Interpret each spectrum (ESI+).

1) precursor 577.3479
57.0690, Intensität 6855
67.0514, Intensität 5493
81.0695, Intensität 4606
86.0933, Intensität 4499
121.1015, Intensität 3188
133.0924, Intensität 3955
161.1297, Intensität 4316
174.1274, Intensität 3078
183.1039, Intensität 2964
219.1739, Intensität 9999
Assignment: Fragments with one fitting formula: 121.1015 C9H13+, 57.0690 C4H9+. Eluted at 180 s.

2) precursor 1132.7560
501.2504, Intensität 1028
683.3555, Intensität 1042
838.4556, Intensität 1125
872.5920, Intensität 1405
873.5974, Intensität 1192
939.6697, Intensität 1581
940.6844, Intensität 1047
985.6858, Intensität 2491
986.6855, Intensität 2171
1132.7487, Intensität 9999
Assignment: No annotation. Eluted at 188 s.

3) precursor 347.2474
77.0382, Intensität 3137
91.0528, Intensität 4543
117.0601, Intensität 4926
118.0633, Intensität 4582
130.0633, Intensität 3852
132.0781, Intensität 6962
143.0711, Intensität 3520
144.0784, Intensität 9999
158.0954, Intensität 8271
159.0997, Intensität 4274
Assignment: Ion formula probably C24H31N2+. Much of the strong signal is not assigned to this ion. Eluted at 164 s.

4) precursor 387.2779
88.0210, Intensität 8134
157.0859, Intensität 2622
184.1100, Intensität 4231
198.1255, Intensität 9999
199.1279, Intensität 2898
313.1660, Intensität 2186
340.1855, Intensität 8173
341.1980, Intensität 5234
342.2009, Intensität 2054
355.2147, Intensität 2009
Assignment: Ion formula probably C27H35N2+. Much of the strong signal is not assigned to this ion. Eluted at 165 s.

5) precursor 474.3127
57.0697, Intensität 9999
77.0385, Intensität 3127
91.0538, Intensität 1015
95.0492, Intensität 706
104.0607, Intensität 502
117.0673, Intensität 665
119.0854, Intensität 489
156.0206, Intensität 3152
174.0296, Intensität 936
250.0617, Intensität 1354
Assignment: Ion formula probably C28H45NO3P+. Likely class: Benzene and substituted derivatives. Confidence 0.79. Eluted at 174 s.
Peak assignments: m/z 250.0617 C12H13NO3P+; m/z 174.0296 C6H9NO3P+; m/z 119.0854 C9H11+; m/z 91.0538 C7H7+; m/z 77.0385 C6H5+; m/z 57.0697 C4H9+
Ranked candidates for C28H44NO3P [M+H]+: CC(C)(C)c1ccc(OP(N)(=O)Oc2ccc(C(C)(C)C)cc2C(C)(C)C)c(C(C)(C)C)c1 (in silico), p=15%; none of these, p=85%

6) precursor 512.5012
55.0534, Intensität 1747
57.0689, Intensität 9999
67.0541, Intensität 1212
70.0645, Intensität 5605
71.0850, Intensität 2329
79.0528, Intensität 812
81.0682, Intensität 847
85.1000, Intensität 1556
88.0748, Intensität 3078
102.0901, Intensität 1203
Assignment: Ranked ion formulas (unconfirmed): C32H66NO3+ (81% of fragment height). If C32H66NO3+: fragment formulas: 102.0901 C5H12NO+, 88.0748 C4H10NO+, 85.1000 C6H13+, 81.0682 C6H9+, 79.0528 C6H7+, 71.0850 C5H11+, 70.0645 C4H8N+, 67.0541 C5H7+, 57.0689 C4H9+, 55.0534 C4H7+. Eluted at 180 s.

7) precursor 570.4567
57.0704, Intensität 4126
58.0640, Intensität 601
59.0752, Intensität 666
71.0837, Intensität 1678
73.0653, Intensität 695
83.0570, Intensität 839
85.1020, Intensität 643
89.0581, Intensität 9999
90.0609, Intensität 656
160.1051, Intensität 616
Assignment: Likely formula C29H60O9 ([M+NH4]+, ion C29H64NO9+). Likely class: Organooxygen compounds. A better scan would help confirm this. Confidence 0.91. Eluted at 157 s.
Peak assignments: m/z 89.0581 C4H9O2+; m/z 85.1020 C6H13+; m/z 73.0653 C4H9O+; m/z 71.0837 C5H11+; m/z 57.0704 C4H9+

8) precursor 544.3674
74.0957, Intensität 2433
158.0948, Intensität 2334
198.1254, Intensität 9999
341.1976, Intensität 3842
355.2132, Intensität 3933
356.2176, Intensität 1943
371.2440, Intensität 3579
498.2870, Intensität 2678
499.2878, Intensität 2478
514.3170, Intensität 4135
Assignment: Ion formula probably C38H46N3+. Confidence 0.68. Eluted at 173 s.
Peak assignments: m/z 514.3170 C36H40N3+ loss of C2H6; m/z 371.2440 C26H31N2+ loss of C12H15N; m/z 355.2132 C25H27N2+ loss of C13H19N; m/z 341.1976 C24H25N2+; m/z 198.1254 C14H16N+; m/z 158.0948 C11H12N+; m/z 74.0957 C4H12N+
Ranked candidates for C38H45N3 [M+H]+: CC1=CC(C)(C)Nc2ccc(Cc3cc(Cc4ccc5c(c4)C(C)=CC(C)(C)N5)c4c(c3)C(C)=CC(C)(C)N4)cc21, p=11%; CC1=CC(C)(C)Nc2ccc(C(C)(c3ccc4c(c3)C(C)=CC(C)(C)N4)c3ccc4c(c3)C(C)=CC(C)(C)N4)cc21 (in silico), p=10%; none of these, p=79%

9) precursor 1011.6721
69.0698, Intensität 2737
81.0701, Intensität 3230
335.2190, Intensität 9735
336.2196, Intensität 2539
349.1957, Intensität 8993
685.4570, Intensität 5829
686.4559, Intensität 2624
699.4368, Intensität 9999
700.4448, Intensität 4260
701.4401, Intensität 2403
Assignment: Ion formula probably C57H96NaO13+. Eluted at 187 s.
Peak assignments: m/z 699.4368 C39H64NaO9+; m/z 685.4570 C39H66NaO8+; m/z 81.0701 C6H9+; m/z 69.0698 C5H9+

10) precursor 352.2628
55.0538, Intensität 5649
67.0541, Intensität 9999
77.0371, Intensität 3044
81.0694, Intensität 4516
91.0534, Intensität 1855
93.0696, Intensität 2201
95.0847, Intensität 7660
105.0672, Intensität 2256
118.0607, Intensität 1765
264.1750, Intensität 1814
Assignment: Ranked ion formulas (unconfirmed): C24H34NO+ (76% of fragment height). Top candidate: [M+H]+ of C24H33NO. If C24H34NO+: assigned ions: 264.1750 C19H22N+, 95.0847 C7H11+, 93.0696 C7H9+, 91.0534 C7H7+, 81.0694 C6H9+, 77.0371 C6H5+, 67.0541 C5H7+, 55.0538 C4H7+. Eluted at 157 s.

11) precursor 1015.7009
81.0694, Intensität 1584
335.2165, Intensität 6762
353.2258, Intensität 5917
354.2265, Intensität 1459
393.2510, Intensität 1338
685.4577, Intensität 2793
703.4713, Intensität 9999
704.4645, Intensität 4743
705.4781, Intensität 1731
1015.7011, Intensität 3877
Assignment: Ion formula probably C57H100NaO13+. Eluted at 189 s.
Peak assignments: m/z 1015.7011 precursor; m/z 685.4577 C39H66NaO8+; m/z 335.2165 C18H32NaO4+; m/z 81.0694 C6H9+

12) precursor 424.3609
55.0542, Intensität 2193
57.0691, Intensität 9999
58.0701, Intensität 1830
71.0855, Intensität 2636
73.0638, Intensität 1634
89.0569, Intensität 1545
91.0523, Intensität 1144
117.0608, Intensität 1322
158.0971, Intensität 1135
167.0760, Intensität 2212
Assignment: Tentatively Laureth-5, CCCCCCCCCCCCOCCOCCOCCOCCOCCO or a related isomer (C22H46O6, [M+NH4]+). Confidence 0.60. Eluted at 155 s.
Peak assignments: m/z 91.0523 C7H7+; m/z 73.0638 C4H9O+; m/z 71.0855 C5H11+; m/z 57.0691 C4H9+; m/z 55.0542 C4H7+
Ranked candidates for C22H46O6 [M+NH4]+: Laureth-5, CCCCCCCCCCCCOCCOCCOCCOCCOCCO, p=60%; none of these, p=40%

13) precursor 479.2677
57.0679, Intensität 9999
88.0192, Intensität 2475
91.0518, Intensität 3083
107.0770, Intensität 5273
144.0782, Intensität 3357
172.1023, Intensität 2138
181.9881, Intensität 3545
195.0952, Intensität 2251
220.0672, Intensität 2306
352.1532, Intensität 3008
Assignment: Ion formula probably C28H41NaO3P+. Another ion of the same compound would help confirm this. Eluted at 178 s.

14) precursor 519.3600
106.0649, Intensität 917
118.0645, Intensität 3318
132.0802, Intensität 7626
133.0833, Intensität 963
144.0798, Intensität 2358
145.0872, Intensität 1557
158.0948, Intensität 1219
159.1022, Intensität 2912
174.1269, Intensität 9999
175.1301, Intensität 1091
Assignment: Fragments with one fitting formula: 106.0649 C7H8N+. Eluted at 163 s.

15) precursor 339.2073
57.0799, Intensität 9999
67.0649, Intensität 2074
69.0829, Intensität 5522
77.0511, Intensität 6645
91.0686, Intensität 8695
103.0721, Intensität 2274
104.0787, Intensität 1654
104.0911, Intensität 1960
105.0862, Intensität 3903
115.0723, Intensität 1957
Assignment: Ion formula probably C21H27N2O2+. A better scan would help confirm this. Much of the strong signal is not assigned to this ion. Eluted at 151 s.

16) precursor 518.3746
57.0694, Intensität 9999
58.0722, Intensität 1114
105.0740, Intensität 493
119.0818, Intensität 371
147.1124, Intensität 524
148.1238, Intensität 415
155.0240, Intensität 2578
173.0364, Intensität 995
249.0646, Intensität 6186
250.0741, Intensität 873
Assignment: Likely formula C31H49O3P ([M+NH4]+, ion C31H53NO3P+). Confidence 0.85. Eluted at 185 s.
Peak assignments: m/z 249.0646 C13H14O3P+; m/z 57.0694 C4H9+

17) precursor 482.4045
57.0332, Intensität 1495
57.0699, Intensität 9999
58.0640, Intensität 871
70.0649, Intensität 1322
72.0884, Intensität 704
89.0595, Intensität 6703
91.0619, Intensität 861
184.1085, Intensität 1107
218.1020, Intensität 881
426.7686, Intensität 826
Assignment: Likely formula C25H52O7 ([M+NH4]+, ion C25H56NO7+). Likely class: Organooxygen compounds. A better scan would help confirm this. Confidence 0.83. Eluted at 159 s.
Peak assignments: m/z 57.0699 C4H9+; m/z 57.0332 C3H5O+
Ranked candidates for C25H52O7 [M+NH4]+: CCCCCCCCCCCCCOCCOCCOCCOCCOCCOCCO, p=6%; CC(C)CCCCCCCCCCOCCOCCOCCOCCOCCOCCO, p=4%; CCCCCCCOCCOCCOCCOCCOCCOCCOCCCCCC, p=3%; none of these, p=87%

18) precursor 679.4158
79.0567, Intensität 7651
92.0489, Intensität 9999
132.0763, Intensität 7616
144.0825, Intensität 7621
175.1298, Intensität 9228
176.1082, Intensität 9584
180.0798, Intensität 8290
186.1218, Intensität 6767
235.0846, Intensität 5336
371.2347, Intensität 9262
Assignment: Composition C39H60NaO8+; not identified further. Another ion of the same compound would help confirm this. Eluted at 166 s.

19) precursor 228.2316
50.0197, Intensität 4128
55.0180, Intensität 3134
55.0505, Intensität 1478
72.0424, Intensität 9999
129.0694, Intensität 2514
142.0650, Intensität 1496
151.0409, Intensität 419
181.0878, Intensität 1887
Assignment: Composition C14H30NO+; not identified further. A better scan would help confirm this. Much of the strong signal is not assigned to this ion. Eluted at 160 s.

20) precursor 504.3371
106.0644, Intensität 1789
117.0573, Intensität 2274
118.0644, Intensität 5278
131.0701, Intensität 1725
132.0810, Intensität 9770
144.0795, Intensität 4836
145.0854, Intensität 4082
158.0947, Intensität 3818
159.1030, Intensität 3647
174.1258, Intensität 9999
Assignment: Fragments with one fitting formula: 132.0810 C9H10N+. Eluted at 163 s.

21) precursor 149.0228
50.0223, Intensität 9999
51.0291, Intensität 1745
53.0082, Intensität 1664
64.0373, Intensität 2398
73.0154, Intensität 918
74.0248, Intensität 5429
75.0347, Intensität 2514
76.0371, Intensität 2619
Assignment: Ion formula probably C8H5O3+. Much of the strong signal is not assigned to this ion. Eluted at 149 s.

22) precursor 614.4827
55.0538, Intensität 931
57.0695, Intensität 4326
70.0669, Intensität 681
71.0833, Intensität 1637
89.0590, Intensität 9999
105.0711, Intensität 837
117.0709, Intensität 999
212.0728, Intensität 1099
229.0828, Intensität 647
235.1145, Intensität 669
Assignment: Ion formula probably C31H68NO10+. Confidence 0.58. Eluted at 156 s.
Peak assignments: m/z 235.1145 C10H19O6+; m/z 117.0709 C9H9+; m/z 105.0711 C8H9+; m/z 89.0590 C4H9O2+; m/z 57.0695 C4H9+; m/z 55.0538 C4H7+
Ranked candidates for C31H64O10 [M+NH4]+: CCCCCCCCCCCCCOCCOCCOCCOCCOCCOCCOCCOCCOCCO, p=38%; none of these, p=62%

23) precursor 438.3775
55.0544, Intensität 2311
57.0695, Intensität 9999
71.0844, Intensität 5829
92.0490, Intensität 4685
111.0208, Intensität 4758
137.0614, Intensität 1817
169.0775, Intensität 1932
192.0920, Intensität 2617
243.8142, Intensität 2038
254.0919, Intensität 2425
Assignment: Composition C23H52NO6+; not identified further. Likely class: Organooxygen compounds. A better scan would help confirm this. Confidence 0.92. Eluted at 160 s.
Peak assignments: m/z 71.0844 C5H11+; m/z 57.0695 C4H9+; m/z 55.0544 C4H7+

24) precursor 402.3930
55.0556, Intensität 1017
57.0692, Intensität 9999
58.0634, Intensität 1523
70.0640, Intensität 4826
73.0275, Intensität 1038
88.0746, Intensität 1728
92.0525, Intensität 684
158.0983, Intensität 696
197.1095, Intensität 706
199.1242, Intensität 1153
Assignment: Ion formula probably C24H52NO3+. Confidence 0.50. Eluted at 167 s.
Peak assignments: m/z 88.0746 C4H10NO+; m/z 73.0275 C3H5O2+; m/z 70.0640 C4H8N+; m/z 58.0634 C3H8N+; m/z 57.0692 C4H9+; m/z 55.0556 C4H7+
Ranked candidates for C24H51NO3 [M+H]+: 2-[2-(2-hydroxyethoxy)ethyl-octadecylamino]ethanol, CCCCCCCCCCCCCCCCCCN(CCO)CCOCCO, p=34%; 2-[2-hydroxyethyl(2-octadecoxyethyl)amino]ethanol, CCCCCCCCCCCCCCCCCCOCCN(CCO)CCO, p=4%; none of these, p=62%

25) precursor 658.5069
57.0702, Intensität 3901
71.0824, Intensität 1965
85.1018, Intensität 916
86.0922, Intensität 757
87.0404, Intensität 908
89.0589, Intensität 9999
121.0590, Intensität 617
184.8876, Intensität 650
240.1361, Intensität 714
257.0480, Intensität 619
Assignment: Ion formula probably C33H72NO11+. Confidence 0.58. Eluted at 156 s.
Peak assignments: m/z 257.0480 C7H13O10+; m/z 240.1361 C16H18NO+; m/z 89.0589 C4H9O2+; m/z 85.1018 C6H13+; m/z 57.0702 C4H9+
Ranked candidates for C33H68O11 [M+NH4]+: C13-Alcohol-10-ethoxylate, CCCCCCCCCCCCCOCCOCCOCCOCCOCCOCCOCCOCCOCCOCCO, p=21%; none of these, p=79%

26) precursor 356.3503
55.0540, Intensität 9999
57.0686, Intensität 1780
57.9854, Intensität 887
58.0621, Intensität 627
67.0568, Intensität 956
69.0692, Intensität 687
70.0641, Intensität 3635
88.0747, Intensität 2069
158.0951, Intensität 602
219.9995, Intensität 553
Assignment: [M+H]+ of C22H45NO2; probably n-oleyldiethanolamine, CCCCCCCCC=CCCCCCCCCN(CCO)CCO or a near isomer. Confidence 0.70. Eluted at 154 s.
Peak assignments: m/z 88.0747 C4H10NO+; m/z 70.0641 C4H8N+; m/z 69.0692 C5H9+; m/z 57.0686 C4H9+; m/z 55.0540 C4H7+
Ranked candidates for C22H45NO2 [M+H]+: n-oleyldiethanolamine, CCCCCCCCC=CCCCCCCCCN(CCO)CCO, p=70%; none of these, p=30%

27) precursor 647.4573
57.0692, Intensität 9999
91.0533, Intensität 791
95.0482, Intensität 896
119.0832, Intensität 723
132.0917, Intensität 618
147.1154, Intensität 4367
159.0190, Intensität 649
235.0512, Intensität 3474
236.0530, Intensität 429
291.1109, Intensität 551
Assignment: Tentatively Irgafos 168, CC(C)(C)c1ccc(OP(Oc2ccc(C(C)(C)C)cc2C(C)(C)C)Oc2ccc(C(C)(C)C)cc2C(C)(C)C)c(C(C)(C)C)c1 (C42H63O3P, [M+H]+). Confidence 0.53. Eluted at 179 s.
Peak assignments: m/z 291.1109 C16H20O3P+; m/z 159.0190 C6H8O3P+; m/z 147.1154 C11H15+; m/z 91.0533 C7H7+; m/z 57.0692 C4H9+
Ranked candidates for C42H63O3P [M+H]+: Irgafos 168, CC(C)(C)c1ccc(OP(Oc2ccc(C(C)(C)C)cc2C(C)(C)C)Oc2ccc(C(C)(C)C)cc2C(C)(C)C)c(C(C)(C)C)c1, p=53%; none of these, p=47%

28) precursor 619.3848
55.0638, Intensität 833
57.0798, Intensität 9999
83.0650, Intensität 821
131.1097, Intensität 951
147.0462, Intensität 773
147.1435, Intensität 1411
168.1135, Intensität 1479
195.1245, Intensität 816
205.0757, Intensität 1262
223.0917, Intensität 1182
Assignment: Ion formula probably C41H51N2O3+. A better scan would help confirm this. Much of the strong signal is not assigned to this ion. Eluted at 182 s.

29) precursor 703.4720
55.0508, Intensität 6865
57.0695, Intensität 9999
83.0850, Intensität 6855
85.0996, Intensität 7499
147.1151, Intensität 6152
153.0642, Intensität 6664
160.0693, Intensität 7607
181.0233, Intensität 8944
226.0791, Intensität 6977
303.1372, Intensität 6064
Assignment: Fragments with one fitting formula: 85.0996 C6H13+, 83.0850 C6H11+, 57.0695 C4H9+. Eluted at 172 s.

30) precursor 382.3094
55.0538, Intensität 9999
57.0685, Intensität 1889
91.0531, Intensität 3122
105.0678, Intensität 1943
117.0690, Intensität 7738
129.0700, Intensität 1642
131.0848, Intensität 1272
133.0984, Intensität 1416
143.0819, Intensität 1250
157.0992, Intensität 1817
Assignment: Ranked ion formulas (unconfirmed): C26H40NO+ (63% of fragment height). If C26H40NO+: peaks explained: 157.0992 C12H13+, 131.0848 C10H11+, 129.0700 C10H9+, 117.0690 C9H9+, 91.0531 C7H7+, 57.0685 C4H9+, 55.0538 C4H7+. Eluted at 171 s.

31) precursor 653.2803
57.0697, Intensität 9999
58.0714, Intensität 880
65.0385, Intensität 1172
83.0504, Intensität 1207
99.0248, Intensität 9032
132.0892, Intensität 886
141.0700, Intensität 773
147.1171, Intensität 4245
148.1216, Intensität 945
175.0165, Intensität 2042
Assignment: Ion formula probably C26H45N4O15+. The call may need more than this one scan. Confidence 0.61. Eluted at 178 s.
Peak assignments: m/z 147.1171 C11H15+; m/z 141.0700 C11H9+; m/z 83.0504 C5H7O+; m/z 65.0385 C5H5+; m/z 57.0697 C4H9+
Ranked candidates for C26H44N4O15 [M+H]+: CC(=O)NC1C(OC(C)C(N)C(=O)NC(C)C(=O)N2CCCC2C(=O)O)OC(CO)C(O)C1OC1OC(CO)C(O)C(O)C1O (in silico), p=10%; none of these, p=90%

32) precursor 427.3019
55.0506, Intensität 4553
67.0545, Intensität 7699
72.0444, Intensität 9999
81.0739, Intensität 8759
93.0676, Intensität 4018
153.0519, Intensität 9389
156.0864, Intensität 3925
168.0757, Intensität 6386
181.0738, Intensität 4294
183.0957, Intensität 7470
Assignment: Fragments with one fitting formula: 72.0444 C3H6NO+, 67.0545 C5H7+. Eluted at 156 s.

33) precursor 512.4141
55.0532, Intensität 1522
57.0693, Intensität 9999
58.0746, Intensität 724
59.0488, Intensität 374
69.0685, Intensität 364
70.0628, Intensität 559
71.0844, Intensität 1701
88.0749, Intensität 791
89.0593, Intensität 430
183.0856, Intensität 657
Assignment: Likely formula C26H54O8 ([M+NH4]+, ion C26H58NO8+). Likely class: Organooxygen compounds. Confidence 0.87. Eluted at 153 s.
Peak assignments: m/z 183.0856 C6H15O6+; m/z 89.0593 C4H9O2+; m/z 71.0844 C5H11+; m/z 57.0693 C4H9+; m/z 55.0532 C4H7+
Ranked candidates for C26H54O8 [M+NH4]+: Dodecylheptaglycol, CCCCCCCCCCCCOCCOCCOCCOCCOCCOCCOCCO, p=48%; none of these, p=52%

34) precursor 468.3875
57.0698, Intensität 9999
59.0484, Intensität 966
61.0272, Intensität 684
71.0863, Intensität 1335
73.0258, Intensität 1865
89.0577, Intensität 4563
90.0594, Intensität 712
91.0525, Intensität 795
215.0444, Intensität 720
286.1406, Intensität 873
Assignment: Ion formula probably C24H54NO7+. Confidence 0.58. Eluted at 153 s.
Peak assignments: m/z 91.0525 C7H7+; m/z 71.0863 C5H11+; m/z 61.0272 C2H5O2+; m/z 59.0484 C3H7O+; m/z 57.0698 C4H9+
Ranked candidates for C24H50O7 [M+NH4]+: Hexaethylene glycol monododecyl ether, CCCCCCCCCCCCOCCOCCOCCOCCOCCOCCO, p=38%; none of these, p=62%

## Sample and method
Sample origin: Antarctic bacteria
Acquired on: Agilent QTOF
Medium: ES
Study: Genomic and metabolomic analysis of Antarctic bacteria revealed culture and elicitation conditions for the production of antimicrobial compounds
Keywords: Metabolome, Antarctic, Bacteria
